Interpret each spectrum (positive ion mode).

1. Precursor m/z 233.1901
56.0503 1
57.0703 3 C4H9+ (C12H16O lost)
102.0549 4
132.0656 1
160.0606 2
189.0867 1
217.0843 1
217.1586 10 C15H21O+ (CH4 lost)
218.1617 2
233.1898 100 C16H25O+ (precursor)
ID: Ion formula probably C16H25O+. The call may need more than this one scan. tR 209 s.
Possible structures for C16H24O [M+H]+ (probability): 1-(3,5-ditert-butylphenyl)ethanone, CC(=O)c1cc(C(C)(C)C)cc(C(C)(C)C)c1, p=22%; something else, p=78%

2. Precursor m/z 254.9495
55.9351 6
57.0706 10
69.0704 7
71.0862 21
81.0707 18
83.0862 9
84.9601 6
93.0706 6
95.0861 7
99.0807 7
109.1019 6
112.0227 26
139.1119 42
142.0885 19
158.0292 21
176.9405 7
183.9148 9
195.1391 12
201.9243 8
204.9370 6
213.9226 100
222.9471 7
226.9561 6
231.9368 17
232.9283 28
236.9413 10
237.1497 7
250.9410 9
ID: Probably not a sample metabolite as such: iron adduct ion, FeC4H9NO6S+. tR 213 s.

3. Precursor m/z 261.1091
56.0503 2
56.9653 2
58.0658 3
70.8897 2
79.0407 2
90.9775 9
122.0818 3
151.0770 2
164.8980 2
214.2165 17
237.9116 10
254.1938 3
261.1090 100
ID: Reads as inorganic or metal-containing ion. A better scan would help confirm this. tR 214 s.

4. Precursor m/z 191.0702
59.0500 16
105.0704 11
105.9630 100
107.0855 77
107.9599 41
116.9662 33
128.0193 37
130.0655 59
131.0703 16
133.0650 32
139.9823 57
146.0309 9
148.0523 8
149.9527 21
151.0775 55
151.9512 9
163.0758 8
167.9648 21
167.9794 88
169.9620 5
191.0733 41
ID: Ion formula C11H11O3+; adduct and structure open. Some main peaks are unassigned, so the spectrum may be mixed. tR 210 s.

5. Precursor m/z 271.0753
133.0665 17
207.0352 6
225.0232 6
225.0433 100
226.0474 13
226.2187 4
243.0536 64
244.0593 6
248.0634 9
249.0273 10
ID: Reads as siloxane background ion. tR 210 s.

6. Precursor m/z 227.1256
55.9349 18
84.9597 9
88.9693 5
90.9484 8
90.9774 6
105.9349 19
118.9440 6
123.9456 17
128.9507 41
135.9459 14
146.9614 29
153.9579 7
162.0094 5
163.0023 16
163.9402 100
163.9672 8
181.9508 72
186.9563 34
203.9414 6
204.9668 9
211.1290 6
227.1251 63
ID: Reads as inorganic or metal-containing ion. tR 212 s.

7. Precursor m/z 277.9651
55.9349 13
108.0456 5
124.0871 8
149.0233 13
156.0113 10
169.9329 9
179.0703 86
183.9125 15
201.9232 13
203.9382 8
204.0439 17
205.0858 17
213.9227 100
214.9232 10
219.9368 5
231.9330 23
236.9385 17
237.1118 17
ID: Reads as inorganic or metal-containing ion. tR 215 s.

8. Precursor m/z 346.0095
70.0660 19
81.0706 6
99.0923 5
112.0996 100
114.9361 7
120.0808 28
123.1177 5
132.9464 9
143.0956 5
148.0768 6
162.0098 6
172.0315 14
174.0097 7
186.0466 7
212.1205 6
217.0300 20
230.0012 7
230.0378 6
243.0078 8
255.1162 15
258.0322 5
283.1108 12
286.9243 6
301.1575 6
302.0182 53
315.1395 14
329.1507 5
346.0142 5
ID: Losses from the precursor: CO2 to 302.0182. Low-mass fragments fit 123.1177 C9H15+, 120.0808 C8H10N+, 99.0923 C5H11N2+, 81.0706 C6H9+, 70.0660 C4H8N+. tR 213 s.

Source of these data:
Source: Homo sapiens
Mass spectrometer: Q Exactive
Preparation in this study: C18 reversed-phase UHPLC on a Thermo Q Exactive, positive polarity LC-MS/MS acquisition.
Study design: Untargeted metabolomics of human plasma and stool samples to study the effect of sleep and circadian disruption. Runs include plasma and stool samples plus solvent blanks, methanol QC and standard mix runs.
Method: C18 RP-UHPLC, positive mode, Q Exactive
Material: blood plasma
Dataset: ONR HumanStudy
Tags: Sleep
